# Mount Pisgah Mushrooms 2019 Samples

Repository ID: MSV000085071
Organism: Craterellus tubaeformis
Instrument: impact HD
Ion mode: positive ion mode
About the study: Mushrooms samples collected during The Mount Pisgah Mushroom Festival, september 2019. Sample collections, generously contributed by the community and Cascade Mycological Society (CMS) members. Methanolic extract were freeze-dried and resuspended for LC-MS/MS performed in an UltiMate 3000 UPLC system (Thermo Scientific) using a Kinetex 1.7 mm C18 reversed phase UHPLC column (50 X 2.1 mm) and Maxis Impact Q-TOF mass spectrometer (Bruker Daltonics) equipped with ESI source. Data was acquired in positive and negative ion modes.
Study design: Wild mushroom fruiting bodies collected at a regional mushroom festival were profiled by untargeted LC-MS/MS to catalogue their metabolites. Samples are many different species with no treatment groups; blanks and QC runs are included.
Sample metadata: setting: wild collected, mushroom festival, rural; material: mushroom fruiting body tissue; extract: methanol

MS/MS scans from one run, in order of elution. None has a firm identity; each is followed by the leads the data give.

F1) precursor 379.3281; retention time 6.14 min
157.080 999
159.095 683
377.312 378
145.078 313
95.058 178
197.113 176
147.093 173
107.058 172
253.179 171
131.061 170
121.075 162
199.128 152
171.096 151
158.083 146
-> No formula scored well. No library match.

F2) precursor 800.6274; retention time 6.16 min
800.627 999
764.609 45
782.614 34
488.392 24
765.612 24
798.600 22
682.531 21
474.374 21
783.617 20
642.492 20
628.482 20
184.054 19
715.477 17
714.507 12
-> Best ion formula, uncertain: C45H86NO10+.

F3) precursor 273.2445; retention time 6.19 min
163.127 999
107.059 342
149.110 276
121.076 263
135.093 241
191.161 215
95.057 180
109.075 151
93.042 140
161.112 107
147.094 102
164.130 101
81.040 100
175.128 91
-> No formula scored well. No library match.
